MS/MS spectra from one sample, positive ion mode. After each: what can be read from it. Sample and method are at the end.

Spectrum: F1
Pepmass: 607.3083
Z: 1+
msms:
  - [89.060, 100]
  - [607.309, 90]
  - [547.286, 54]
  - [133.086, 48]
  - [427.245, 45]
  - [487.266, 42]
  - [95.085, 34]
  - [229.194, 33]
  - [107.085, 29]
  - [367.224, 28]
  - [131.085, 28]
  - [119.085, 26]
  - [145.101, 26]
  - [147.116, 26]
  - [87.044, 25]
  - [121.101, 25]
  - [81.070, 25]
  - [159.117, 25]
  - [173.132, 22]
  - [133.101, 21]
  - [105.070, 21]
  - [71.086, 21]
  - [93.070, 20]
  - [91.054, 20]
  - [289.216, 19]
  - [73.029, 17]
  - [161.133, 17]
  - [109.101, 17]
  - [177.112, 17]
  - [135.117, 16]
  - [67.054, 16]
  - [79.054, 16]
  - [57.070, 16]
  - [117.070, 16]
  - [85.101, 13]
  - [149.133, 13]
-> C30H48NaO11+; most likely C30H48O11 as [M+Na]+. No structure assigned. This ion alone may not settle the call. Confidence 0.75. Observed at 363 s.
Fragment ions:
57.070: C4H9+
67.054: C5H7+
71.086: C5H11+
73.029: C3H5O2+
79.054: C6H7+
81.070: C6H9+
85.101: C6H13+
87.044: C4H7O2+
89.060: C4H9O2+
91.054: C7H7+
93.070: C7H9+
95.085: C7H11+
105.070: C8H9+
107.085: C8H11+
109.101: C8H13+
117.070: C9H9+
119.085: C9H11+
121.101: C9H13+
131.085: C10H11+
135.117: C10H15+
145.101: C11H13+
147.116: C11H15+
149.133: C11H17+
159.117: C12H15+
161.133: C12H17+
173.132: C13H17+
177.112: C8H17O4+
229.194: C17H25+
289.216: C19H29O2+
367.224: C22H32NaO3+
427.245: C24H36NaO5+
487.266: C26H40NaO7+
547.286: C28H44NaO9+
607.309: C30H48NaO11+ precursor

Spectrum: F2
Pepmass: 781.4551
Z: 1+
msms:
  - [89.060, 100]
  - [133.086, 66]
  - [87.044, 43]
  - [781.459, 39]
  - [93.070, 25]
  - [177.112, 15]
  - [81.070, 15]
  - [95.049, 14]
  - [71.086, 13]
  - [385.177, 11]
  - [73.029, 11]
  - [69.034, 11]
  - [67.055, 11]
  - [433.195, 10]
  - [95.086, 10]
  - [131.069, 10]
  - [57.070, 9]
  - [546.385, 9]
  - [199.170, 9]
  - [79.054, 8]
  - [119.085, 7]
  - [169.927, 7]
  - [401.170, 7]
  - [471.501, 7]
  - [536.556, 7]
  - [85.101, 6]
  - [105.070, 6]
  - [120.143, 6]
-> C36H70NaO16+; most likely C36H70O16 as [M+Na]+. No structure assigned. This ion alone may not settle the call. Confidence 0.88. Observed at 357 s.
Fragment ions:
57.070: C4H9+
67.055: C5H7+
69.034: C4H5O+
71.086: C5H11+
73.029: C3H5O2+
79.054: C6H7+
81.070: C6H9+
85.101: C6H13+
87.044: C4H7O2+
89.060: C4H9O2+
93.070: C7H9+
95.049: C6H7O+
95.086: C7H11+
105.070: C8H9+
119.085: C9H11+
131.069: C6H11O3+
177.112: C8H17O4+
781.459: C36H70NaO16+ precursor

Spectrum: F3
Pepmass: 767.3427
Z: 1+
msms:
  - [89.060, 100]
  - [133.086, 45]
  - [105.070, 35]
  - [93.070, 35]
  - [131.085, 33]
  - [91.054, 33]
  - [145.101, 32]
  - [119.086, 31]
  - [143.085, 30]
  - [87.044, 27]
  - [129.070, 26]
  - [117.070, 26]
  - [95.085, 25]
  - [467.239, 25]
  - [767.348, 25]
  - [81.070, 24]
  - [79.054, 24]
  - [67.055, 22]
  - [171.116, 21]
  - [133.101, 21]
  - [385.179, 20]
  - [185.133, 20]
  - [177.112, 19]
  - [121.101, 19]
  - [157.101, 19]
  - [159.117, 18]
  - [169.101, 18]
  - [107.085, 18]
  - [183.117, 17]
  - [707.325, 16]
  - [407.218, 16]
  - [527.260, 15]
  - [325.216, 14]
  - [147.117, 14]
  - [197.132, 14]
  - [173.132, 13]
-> Ion formula probably C36H56NaO16+. This ion alone may not settle the call. Confidence 0.54. Observed at 362 s.
Fragment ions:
67.055: C5H7+
79.054: C6H7+
81.070: C6H9+
87.044: C4H7O2+
89.060: C4H9O2+
91.054: C7H7+
93.070: C7H9+
95.085: C7H11+
105.070: C8H9+
107.085: C8H11+
117.070: C9H9+
119.086: C9H11+
121.101: C9H13+
129.070: C10H9+
131.085: C10H11+
143.085: C11H11+
145.101: C11H13+
147.117: C11H15+
157.101: C12H13+
159.117: C12H15+
169.101: C13H13+
171.116: C13H15+
173.132: C13H17+
177.112: C8H17O4+
183.117: C14H15+
185.133: C14H17+
197.132: C15H17+
325.216: C22H29O2+
385.179: C26H25O3+
407.218: C24H32NaO4+
467.239: C26H36NaO6+
527.260: C28H40NaO8+
707.325: C34H52NaO14+
767.348: C36H56NaO16+ precursor

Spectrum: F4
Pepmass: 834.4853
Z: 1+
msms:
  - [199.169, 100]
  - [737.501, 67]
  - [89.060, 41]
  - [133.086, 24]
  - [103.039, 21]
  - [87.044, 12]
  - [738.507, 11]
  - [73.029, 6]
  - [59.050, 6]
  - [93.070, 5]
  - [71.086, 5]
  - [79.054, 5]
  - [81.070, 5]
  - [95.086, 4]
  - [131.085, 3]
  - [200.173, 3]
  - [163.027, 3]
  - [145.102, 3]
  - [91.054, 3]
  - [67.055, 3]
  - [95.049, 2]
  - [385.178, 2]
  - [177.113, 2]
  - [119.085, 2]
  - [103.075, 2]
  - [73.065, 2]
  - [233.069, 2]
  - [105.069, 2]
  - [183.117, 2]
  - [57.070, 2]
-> Small ions: 103.039 C4H7O3+, 93.070 C7H9+, 89.060 C4H9O2+, 87.044 C4H7O2+, 81.070 C6H9+, 79.054 C6H7+, 73.029 C3H5O2+, 71.086 C5H11+, 59.050 C3H7O+. Commonly read as 89.060 (polyethylene glycol unit), though other structures fit. No formula scored well. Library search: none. Observed at 358 s.

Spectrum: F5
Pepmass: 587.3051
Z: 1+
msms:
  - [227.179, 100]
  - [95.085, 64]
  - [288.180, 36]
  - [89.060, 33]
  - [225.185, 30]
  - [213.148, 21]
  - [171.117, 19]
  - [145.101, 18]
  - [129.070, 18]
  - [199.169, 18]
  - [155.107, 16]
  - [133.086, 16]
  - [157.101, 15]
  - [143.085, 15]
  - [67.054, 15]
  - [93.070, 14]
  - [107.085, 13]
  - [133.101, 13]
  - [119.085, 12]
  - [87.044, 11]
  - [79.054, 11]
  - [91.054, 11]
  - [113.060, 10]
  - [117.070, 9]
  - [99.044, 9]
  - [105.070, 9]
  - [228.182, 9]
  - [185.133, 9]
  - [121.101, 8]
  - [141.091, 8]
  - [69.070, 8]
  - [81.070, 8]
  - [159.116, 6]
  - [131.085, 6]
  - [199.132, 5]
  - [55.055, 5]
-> Ion formula probably C29H47O12+. Confidence 0.59. Observed at 362 s.
Fragment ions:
55.055: C4H7+
67.054: C5H7+
69.070: C5H9+
79.054: C6H7+
81.070: C6H9+
87.044: C4H7O2+
89.060: C4H9O2+
91.054: C7H7+
93.070: C7H9+
95.085: C7H11+
99.044: C5H7O2+
105.070: C8H9+
107.085: C8H11+
113.060: C6H9O2+
117.070: C9H9+
119.085: C9H11+
121.101: C9H13+
129.070: C10H9+
131.085: C10H11+
141.091: C8H13O2+
143.085: C11H11+
145.101: C11H13+
155.107: C9H15O2+
157.101: C12H13+
159.116: C12H15+
171.117: C13H15+
185.133: C14H17+
199.132: C11H19O3+
199.169: C12H23O2+
213.148: C12H21O3+
225.185: C14H25O2+
227.179: C17H23+

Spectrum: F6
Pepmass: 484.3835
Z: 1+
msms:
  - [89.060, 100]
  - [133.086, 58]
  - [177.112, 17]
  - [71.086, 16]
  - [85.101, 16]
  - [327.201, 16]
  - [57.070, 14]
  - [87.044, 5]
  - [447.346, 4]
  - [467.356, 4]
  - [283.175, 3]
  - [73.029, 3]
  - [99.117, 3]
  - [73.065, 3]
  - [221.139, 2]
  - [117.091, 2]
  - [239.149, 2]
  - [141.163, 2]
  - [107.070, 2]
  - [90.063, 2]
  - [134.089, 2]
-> [M+NH4]+ of C24H50O8; a weak lead is CCCCCCCCCCOCCOCCOCCOCCOCCOCCOCCO or something close to it. Confidence 0.67. Observed at 364 s.
Fragment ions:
57.070: C4H9+
71.086: C5H11+
85.101: C6H13+
87.044: C4H7O2+
89.060: C4H9O2+
177.112: C8H17O4+
327.201: C14H31O8+
Structure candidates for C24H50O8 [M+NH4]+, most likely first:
CCCCCCCCCCOCCOCCOCCOCCOCCOCCOCCO 67%
not listed 33%

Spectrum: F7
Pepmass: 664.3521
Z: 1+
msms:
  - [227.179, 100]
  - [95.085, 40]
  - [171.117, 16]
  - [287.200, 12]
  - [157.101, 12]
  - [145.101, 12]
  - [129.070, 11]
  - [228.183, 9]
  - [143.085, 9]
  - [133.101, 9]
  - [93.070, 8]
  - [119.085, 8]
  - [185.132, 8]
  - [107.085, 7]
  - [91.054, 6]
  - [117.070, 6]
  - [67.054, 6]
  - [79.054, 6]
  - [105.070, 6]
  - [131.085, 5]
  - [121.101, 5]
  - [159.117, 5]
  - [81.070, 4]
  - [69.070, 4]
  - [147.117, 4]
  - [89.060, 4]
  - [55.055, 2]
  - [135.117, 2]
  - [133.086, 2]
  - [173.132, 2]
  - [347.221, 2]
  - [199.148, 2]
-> Ranked ion formulas (unconfirmed): C31H54NO14+, score 0.59. The first would be C31H50O14 as [M+NH4]+. Under C31H54NO14+: fragment formulas: 287.200 C19H27O2+, 227.179 C17H23+, 185.132 C14H17+, 171.117 C13H15+, 159.117 C12H15+, 157.101 C12H13+, 145.101 C11H13+, 143.085 C11H11+, 131.085 C10H11+, 129.070 C10H9+, 121.101 C9H13+, 119.085 C9H11+, 117.070 C9H9+, 107.085 C8H11+, 105.070 C8H9+, 95.085 C7H11+, 93.070 C7H9+, 91.054 C7H7+, 81.070 C6H9+, 79.054 C6H7+, 69.070 C5H9+, 67.054 C5H7+. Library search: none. Observed at 360 s.

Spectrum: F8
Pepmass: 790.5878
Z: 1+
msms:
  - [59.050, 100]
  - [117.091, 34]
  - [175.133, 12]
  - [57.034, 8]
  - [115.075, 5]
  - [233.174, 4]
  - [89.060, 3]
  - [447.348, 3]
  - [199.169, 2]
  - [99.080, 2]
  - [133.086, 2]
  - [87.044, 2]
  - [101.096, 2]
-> Likely CC(O)COC(C)COC(C)COC(C)COC(C)COC(C)COC(C)COC(C)COC(C)COC(C)COC(C)COC(C)COC(C)CO (C39H80O14, [M+NH4]+). Confidence 0.77. Observed at 360 s.
Fragment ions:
57.034: C3H5O+
59.050: C3H7O+
115.075: C6H11O2+
117.091: C6H13O2+
175.133: C9H19O3+
Structure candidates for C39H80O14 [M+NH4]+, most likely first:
CC(O)COC(C)COC(C)COC(C)COC(C)COC(C)COC(C)COC(C)COC(C)COC(C)COC(C)COC(C)COC(C)CO 77%
not listed 23%

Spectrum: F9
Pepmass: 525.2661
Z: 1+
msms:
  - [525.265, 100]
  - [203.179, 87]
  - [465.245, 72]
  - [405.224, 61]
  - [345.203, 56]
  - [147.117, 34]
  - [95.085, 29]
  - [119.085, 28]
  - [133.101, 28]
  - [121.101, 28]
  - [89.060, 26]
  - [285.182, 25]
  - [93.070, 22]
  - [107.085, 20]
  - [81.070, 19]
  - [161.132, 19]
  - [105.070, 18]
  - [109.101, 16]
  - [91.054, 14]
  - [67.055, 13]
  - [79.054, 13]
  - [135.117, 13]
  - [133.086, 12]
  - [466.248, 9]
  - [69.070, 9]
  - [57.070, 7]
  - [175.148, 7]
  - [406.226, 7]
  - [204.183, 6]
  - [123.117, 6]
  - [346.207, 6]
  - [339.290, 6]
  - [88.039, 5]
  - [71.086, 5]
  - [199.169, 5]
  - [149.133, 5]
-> Precursor loses C2H4O2 to 465.245, C6H12O6 to 345.203. Small ions: 161.132 C12H17+, 149.133 C11H17+, 147.117 C11H15+, 135.117 C10H15+, 123.117 C9H15+, 121.101 C9H13+, 119.085 C9H11+, 109.101 C8H13+, 107.085 C8H11+, 105.070 C8H9+, 95.085 C7H11+, 93.070 C7H9+, 91.054 C7H7+, 89.060 C4H9O2+, 88.039 C3H6NO2+, 81.070 C6H9+, 79.054 C6H7+, 71.086 C5H11+, 69.070 C5H9+, 67.055 C5H7+, 57.070 C4H9+. Commonly read as 91.054 (benzyl or tropylium), 89.060 (polyethylene glycol unit), though other structures fit. No formula scored well. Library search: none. Observed at 362 s.

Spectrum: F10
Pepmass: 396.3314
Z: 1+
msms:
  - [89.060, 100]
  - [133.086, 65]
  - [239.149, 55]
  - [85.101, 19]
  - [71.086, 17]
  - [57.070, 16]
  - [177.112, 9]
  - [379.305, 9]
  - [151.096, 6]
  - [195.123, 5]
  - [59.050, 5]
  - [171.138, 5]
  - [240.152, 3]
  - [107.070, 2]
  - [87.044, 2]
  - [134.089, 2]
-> [M+NH4]+ of C20H42O6; a weak lead is 2-[2-[2-[2-(2-decoxyethoxy)ethoxy]ethoxy]ethoxy]ethanol, CCCCCCCCCCOCCOCCOCCOCCOCCO or something close to it. Confidence 0.52. Observed at 363 s.
Fragment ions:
57.070: C4H9+
59.050: C3H7O+
71.086: C5H11+
85.101: C6H13+
89.060: C4H9O2+
151.096: C6H15O4+
171.138: C10H19O2+
177.112: C8H17O4+
195.123: C8H19O5+
239.149: C10H23O6+
379.305: C20H43O6+
Structure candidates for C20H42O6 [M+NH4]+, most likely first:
2-[2-[2-[2-(2-decoxyethoxy)ethoxy]ethoxy]ethoxy]ethanol, CCCCCCCCCCOCCOCCOCCOCCOCCO 52%
CCCCC(C)CCCCOCCOCCOCCOCCOCCO 6%
CCCCCCC(C)CCOCCOCCOCCOCCOCCO 5%
CC(C)CCCCCCCOCCOCCOCCOCCOCCO 4%
CCCCCC(C)CCCOCCOCCOCCOCCOCCO 4%
not listed 29%

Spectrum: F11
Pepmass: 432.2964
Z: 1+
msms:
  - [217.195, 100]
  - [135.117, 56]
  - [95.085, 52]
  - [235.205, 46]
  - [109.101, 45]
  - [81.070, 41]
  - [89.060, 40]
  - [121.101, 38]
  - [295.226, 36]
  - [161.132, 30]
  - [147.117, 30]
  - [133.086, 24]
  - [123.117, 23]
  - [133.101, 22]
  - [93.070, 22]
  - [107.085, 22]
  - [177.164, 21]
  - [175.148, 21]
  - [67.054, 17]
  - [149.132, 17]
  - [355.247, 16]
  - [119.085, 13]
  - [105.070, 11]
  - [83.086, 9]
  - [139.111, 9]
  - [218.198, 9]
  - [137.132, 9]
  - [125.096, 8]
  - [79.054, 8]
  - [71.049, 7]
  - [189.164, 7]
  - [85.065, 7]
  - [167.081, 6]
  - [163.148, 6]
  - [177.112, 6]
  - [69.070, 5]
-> C22H42NO7+; most likely C22H38O7 as [M+NH4]+. No structure assigned. Confidence 0.81. Observed at 364 s.
Fragment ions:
67.054: C5H7+
69.070: C5H9+
71.049: C4H7O+
79.054: C6H7+
81.070: C6H9+
83.086: C6H11+
85.065: C5H9O+
89.060: C4H9O2+
93.070: C7H9+
95.085: C7H11+
105.070: C8H9+
107.085: C8H11+
109.101: C8H13+
119.085: C9H11+
121.101: C9H13+
123.117: C9H15+
125.096: C8H13O+
135.117: C10H15+
137.132: C10H17+
139.111: C9H15O+
147.117: C11H15+
149.132: C11H17+
161.132: C12H17+
163.148: C12H19+
175.148: C13H19+
177.112: C8H17O4+
177.164: C13H21+
189.164: C14H21+
217.195: C16H25+
235.205: C16H27O+
295.226: C18H31O3+
355.247: C20H35O5+

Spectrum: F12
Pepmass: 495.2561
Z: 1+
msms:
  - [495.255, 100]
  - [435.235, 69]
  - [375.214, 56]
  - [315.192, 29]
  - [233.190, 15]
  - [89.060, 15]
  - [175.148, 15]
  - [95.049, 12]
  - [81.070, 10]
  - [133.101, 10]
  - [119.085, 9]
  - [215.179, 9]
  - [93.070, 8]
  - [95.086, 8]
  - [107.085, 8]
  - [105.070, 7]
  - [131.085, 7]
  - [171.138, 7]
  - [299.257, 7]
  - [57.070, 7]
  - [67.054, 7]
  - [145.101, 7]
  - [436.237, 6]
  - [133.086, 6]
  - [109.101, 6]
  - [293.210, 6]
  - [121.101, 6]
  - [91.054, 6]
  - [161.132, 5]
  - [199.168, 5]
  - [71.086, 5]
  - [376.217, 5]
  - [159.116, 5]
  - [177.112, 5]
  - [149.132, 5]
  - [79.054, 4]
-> C24H40NaO9+; most likely C24H40O9 as [M+Na]+. No structure assigned. Confidence 0.80. Observed at 361 s.
Fragment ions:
57.070: C4H9+
67.054: C5H7+
71.086: C5H11+
79.054: C6H7+
81.070: C6H9+
89.060: C4H9O2+
91.054: C7H7+
93.070: C7H9+
95.049: C6H7O+
95.086: C7H11+
105.070: C8H9+
107.085: C8H11+
109.101: C8H13+
119.085: C9H11+
121.101: C9H13+
131.085: C10H11+
145.101: C11H13+
149.132: C11H17+
159.116: C12H15+
161.132: C12H17+
171.138: C10H19O2+
175.148: C13H19+
177.112: C8H17O4+
215.179: C16H23+
233.190: C16H25O+
293.210: C18H29O3+
299.257: C18H35O3+
315.192: C18H28NaO3+
375.214: C20H32NaO5+
435.235: C22H36NaO7+
495.255: C24H40NaO9+ precursor

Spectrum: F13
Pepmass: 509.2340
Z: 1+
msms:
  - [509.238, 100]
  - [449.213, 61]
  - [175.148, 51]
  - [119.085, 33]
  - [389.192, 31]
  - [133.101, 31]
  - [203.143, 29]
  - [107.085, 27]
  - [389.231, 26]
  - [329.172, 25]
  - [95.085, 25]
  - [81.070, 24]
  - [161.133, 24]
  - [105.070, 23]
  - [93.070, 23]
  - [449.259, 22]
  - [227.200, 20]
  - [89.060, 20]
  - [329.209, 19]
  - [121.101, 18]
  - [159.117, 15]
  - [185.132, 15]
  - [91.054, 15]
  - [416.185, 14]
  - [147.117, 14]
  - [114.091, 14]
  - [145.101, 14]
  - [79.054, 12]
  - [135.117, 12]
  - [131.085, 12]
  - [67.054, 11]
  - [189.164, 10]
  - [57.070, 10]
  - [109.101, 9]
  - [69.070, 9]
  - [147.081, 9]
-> C24H38NaO10+; most likely C24H38O10 as [M+Na]+. No structure assigned. A better scan would help confirm this. Confidence 0.80. Observed at 363 s.
Fragment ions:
57.070: C4H9+
67.054: C5H7+
69.070: C5H9+
79.054: C6H7+
81.070: C6H9+
89.060: C4H9O2+
91.054: C7H7+
93.070: C7H9+
95.085: C7H11+
105.070: C8H9+
107.085: C8H11+
109.101: C8H13+
119.085: C9H11+
121.101: C9H13+
131.085: C10H11+
135.117: C10H15+
145.101: C11H13+
147.081: C10H11O+
147.117: C11H15+
159.117: C12H15+
161.133: C12H17+
175.148: C13H19+
185.132: C14H17+
189.164: C14H21+
203.143: C14H19O+
227.200: C14H27O2+
329.172: C18H26NaO4+
329.209: C19H30NaO3+
389.192: C20H30NaO6+
449.213: C22H34NaO8+
509.238: C24H38NaO10+ precursor

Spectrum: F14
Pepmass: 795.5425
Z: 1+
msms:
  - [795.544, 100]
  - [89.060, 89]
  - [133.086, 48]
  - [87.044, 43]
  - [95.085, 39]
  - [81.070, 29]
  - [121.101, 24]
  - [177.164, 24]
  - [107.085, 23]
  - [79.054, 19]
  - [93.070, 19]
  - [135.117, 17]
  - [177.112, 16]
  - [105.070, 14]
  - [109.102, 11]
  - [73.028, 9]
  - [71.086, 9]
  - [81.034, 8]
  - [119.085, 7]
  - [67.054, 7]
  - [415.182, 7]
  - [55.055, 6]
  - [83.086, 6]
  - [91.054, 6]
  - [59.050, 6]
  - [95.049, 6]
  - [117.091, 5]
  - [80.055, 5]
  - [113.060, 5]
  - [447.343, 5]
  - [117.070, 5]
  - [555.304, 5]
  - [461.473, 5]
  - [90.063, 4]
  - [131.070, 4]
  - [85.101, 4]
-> Likely CC(O)COC(C)COC(C)COC(C)COC(C)COC(C)COC(C)COC(C)COC(C)COC(C)COC(C)COC(C)COC(C)CO (C39H80O14, [M+Na]+). Class: Organooxygen compounds. This ion alone may not settle the call. Confidence 0.72. Observed at 361 s.
Fragment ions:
55.055: C4H7+
59.050: C3H7O+
67.054: C5H7+
71.086: C5H11+
73.028: C3H5O2+
79.054: C6H7+
81.034: C5H5O+
81.070: C6H9+
83.086: C6H11+
85.101: C6H13+
87.044: C4H7O2+
89.060: C4H9O2+
91.054: C7H7+
93.070: C7H9+
95.049: C6H7O+
95.085: C7H11+
105.070: C8H9+
107.085: C8H11+
109.102: C8H13+
113.060: C6H9O2+
117.070: C9H9+
117.091: C6H13O2+
119.085: C9H11+
121.101: C9H13+
131.070: C6H11O3+
135.117: C10H15+
177.112: C8H17O4+
177.164: C13H21+
415.182: C16H31O12+
795.544: C39H80NaO14+ precursor

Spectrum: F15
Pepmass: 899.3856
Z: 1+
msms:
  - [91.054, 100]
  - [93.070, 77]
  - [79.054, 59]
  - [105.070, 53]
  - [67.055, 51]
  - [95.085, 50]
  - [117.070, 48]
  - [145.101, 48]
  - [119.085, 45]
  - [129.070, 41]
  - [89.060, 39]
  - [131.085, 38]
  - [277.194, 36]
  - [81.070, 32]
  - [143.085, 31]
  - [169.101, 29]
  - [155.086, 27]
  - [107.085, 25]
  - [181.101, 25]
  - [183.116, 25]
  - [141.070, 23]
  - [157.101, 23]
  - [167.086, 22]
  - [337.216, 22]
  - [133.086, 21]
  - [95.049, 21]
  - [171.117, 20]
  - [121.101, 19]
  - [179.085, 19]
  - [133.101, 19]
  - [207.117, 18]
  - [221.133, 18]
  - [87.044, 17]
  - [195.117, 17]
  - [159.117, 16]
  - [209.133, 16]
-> Small ions: 171.117 C13H15+, 169.101 C13H13+, 159.117 C12H15+, 157.101 C12H13+, 155.086 C12H11+, 145.101 C11H13+, 143.085 C11H11+, 141.070 C11H9+, 131.085 C10H11+, 129.070 C10H9+, 121.101 C9H13+, 119.085 C9H11+, 117.070 C9H9+, 107.085 C8H11+, 105.070 C8H9+, 95.085 C7H11+, 95.049 C6H7O+, 93.070 C7H9+, 91.054 C7H7+, 89.060 C4H9O2+, 87.044 C4H7O2+, 81.070 C6H9+, 79.054 C6H7+, 67.055 C5H7+. Commonly read as 91.054 (benzyl or tropylium), 89.060 (polyethylene glycol unit), though other structures fit. No formula scored well. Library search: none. Observed at 361 s.

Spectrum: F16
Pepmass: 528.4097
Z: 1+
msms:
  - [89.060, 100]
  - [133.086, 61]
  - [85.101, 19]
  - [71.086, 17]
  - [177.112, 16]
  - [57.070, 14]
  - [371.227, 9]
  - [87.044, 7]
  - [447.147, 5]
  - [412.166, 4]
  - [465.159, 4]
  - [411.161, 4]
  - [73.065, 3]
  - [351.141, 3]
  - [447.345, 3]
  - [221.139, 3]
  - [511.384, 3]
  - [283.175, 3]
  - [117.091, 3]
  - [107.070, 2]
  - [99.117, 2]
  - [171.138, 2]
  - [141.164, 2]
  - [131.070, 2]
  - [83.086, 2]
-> [M+NH4]+ of C26H54O9; a weak lead is CCCCCCCCCCOCCOCCOCCOCCOCCOCCOCCOCCO or something close to it. Confidence 0.70. Observed at 363 s.
Fragment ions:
57.070: C4H9+
71.086: C5H11+
85.101: C6H13+
87.044: C4H7O2+
89.060: C4H9O2+
177.112: C8H17O4+
371.227: C16H35O9+
Structure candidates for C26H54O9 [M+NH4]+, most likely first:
CCCCCCCCCCOCCOCCOCCOCCOCCOCCOCCOCCO 70%
not listed 30%

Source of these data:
Sample origin: Homo sapiens
Mass spectrometer: Q Exactive
Study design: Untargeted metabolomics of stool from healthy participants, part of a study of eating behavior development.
Clinical group: healthy
Material: stool
Method: C18 RP-UHPLC, Q Exactive, positive mode
Extract: ethanol-water (9:1)
Title: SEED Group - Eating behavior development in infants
